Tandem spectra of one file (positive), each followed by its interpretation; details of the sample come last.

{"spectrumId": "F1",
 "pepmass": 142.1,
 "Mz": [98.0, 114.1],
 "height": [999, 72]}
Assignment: The ion is C6H12N3O+. This scan alone may not settle the call. Retention 870 s. Collision energy 35.

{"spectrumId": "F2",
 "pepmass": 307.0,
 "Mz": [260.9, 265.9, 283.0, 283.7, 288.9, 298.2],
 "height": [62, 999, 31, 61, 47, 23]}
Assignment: Reads as inorganic or metal-containing ion. Estimated probability 0.65. Retention 873 s. Collision energy 35.

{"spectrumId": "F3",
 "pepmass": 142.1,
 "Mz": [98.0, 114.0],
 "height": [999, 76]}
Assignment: Tentative composition C6H12N3O+. This scan alone may not settle the call. Retention 875 s. Collision energy 35.

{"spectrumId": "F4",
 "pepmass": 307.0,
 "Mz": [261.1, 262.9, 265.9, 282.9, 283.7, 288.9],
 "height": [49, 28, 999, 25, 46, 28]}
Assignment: Reads as inorganic or metal-containing ion. Estimated probability 0.65. Retention 877 s. Collision energy 35.

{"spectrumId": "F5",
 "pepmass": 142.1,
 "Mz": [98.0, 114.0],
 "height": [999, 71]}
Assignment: Tentative composition C6H12N3O+. This scan alone may not settle the call. Retention 878 s. Collision energy 35.

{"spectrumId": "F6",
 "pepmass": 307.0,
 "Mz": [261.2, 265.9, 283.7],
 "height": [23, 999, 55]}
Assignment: Reads as inorganic or metal-containing ion. Estimated probability 0.65. Retention 879 s. Collision energy 35.

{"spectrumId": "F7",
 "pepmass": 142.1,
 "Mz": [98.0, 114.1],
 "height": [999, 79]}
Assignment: Tentative composition C6H12N3O+. This scan alone may not settle the call. Retention 881 s. Collision energy 35.

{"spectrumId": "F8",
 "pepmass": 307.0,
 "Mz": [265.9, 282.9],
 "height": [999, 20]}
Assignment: Reads as inorganic or metal-containing ion. Estimated probability 0.65. Retention 883 s. Collision energy 35.

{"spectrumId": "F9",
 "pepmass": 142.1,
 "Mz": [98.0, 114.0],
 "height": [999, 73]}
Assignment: Tentative composition C6H12N3O+. This scan alone may not settle the call. Retention 883 s. Collision energy 35.

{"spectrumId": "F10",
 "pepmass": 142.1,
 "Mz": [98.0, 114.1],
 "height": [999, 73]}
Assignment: Tentative composition C6H12N3O+. This scan alone may not settle the call. Retention 885 s. Collision energy 35.

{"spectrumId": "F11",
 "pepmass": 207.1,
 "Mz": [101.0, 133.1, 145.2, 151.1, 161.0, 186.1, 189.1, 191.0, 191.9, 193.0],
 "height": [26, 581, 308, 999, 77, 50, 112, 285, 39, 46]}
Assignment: Tentative composition C11H15N2O2+. Another ion of the same compound would help confirm this. Retention 888 s. Collision energy 35.

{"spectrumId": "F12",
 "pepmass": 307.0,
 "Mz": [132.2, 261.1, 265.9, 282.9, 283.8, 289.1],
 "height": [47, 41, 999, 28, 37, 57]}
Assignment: Reads as inorganic or metal-containing ion. Estimated probability 0.65. Retention 889 s. Collision energy 35.

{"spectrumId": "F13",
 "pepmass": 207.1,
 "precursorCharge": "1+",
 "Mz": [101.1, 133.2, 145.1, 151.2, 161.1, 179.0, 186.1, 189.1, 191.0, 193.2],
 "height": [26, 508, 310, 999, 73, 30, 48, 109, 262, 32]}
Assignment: Tentative composition C11H15N2O2+. Another ion of the same compound would help confirm this. Retention 890 s. Collision energy 35.

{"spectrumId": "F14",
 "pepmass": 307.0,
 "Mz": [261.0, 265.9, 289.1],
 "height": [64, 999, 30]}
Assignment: Reads as inorganic or metal-containing ion. Estimated probability 0.65. Retention 891 s. Collision energy 35.

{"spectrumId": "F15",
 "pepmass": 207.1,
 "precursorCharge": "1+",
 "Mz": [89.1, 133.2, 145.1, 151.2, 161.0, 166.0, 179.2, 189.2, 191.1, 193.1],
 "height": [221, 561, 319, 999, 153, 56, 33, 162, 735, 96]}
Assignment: Tentative composition C11H15N2O2+. Another ion of the same compound would help confirm this. Retention 892 s. Collision energy 35.

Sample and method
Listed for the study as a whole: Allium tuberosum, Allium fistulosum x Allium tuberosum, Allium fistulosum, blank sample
Acquired on: LTQ-FT (Thermo Fisher Scientific)
Sample: organism: Allium fistulosum; cultivar: Nissatonegi; tissue: leaf
Study: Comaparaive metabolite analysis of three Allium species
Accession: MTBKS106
